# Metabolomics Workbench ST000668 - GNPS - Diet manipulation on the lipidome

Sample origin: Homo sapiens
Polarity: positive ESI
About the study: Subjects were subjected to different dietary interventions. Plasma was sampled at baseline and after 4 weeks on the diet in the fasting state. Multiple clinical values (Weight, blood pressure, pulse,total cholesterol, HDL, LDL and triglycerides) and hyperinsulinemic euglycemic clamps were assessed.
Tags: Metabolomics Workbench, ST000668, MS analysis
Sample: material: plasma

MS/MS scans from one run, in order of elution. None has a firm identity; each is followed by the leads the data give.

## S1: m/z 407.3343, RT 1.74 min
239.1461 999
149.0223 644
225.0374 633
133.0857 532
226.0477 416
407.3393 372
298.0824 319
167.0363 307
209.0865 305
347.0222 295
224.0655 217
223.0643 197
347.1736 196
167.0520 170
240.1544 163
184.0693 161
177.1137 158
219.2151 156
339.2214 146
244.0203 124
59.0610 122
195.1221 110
Tentative composition C22H47O6+. Much of the strong signal is not assigned to this ion.

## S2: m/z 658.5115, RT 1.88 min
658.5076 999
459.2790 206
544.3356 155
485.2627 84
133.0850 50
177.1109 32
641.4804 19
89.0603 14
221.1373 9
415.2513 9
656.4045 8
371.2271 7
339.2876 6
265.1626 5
Tentative composition C33H72NO11+. A better scan would help confirm this.
Peaks: 89.0603: C4H9O2+ | 133.0850: C6H13O3+ | 177.1109: C8H17O4+ | 221.1373: C10H21O5+ | 415.2513: C18H39O10+ | 459.2790: C20H43O11+ | 641.4804: C33H69O11+ | 658.5076: C33H72NO11+ (precursor)
Possible structures for C33H68O11 [M+NH4]+ (probability): CCCCCCCCCCCC(C)OCCOCCOCCOCCOCCOCCOCCOCCOCCOCCO (15%) | C13-Alcohol-10-ethoxylate, CCCCCCCCCCCCCOCCOCCOCCOCCOCCOCCOCCOCCOCCOCCO (6%) | not listed (79%)

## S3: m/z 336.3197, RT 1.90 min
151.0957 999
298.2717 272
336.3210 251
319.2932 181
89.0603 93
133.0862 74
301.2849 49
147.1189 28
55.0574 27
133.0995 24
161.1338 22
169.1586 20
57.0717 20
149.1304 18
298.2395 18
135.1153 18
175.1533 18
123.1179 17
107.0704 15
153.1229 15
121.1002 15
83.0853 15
Losses from the precursor: NH3 to 319.2932. By mass alone: 133.0862 C6H13O3+, 89.0603 C4H9O2+.

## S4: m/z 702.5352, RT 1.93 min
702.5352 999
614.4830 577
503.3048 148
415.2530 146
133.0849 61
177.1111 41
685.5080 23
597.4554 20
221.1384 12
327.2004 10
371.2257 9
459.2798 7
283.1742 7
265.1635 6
Unassigned.

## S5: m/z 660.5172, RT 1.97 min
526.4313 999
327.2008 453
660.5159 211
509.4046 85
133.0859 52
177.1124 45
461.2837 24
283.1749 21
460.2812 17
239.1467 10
Tentative composition C33H72NO11+. What was isolated is the M+2 isotope of that ion.

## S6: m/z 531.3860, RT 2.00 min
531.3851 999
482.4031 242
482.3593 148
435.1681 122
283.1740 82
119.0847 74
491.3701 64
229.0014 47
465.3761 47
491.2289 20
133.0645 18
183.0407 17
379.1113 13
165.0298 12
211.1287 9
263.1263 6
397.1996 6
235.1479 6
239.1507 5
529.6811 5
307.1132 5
The ion is C27H56NaO8+. Another ion of the same compound would help confirm this.

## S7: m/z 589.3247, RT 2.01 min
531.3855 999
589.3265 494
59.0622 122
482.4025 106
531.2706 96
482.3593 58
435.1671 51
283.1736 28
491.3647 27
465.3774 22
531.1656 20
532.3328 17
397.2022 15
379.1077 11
Tentative composition C35H45N2O6+. Another ion of the same compound would help confirm this. Much of the strong signal is not assigned to this ion.

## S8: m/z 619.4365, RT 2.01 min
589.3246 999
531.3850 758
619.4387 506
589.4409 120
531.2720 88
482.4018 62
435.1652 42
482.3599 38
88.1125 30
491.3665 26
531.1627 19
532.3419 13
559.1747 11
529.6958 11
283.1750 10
Tentative composition C31H64NaO10+. Another ion of the same compound would help confirm this.
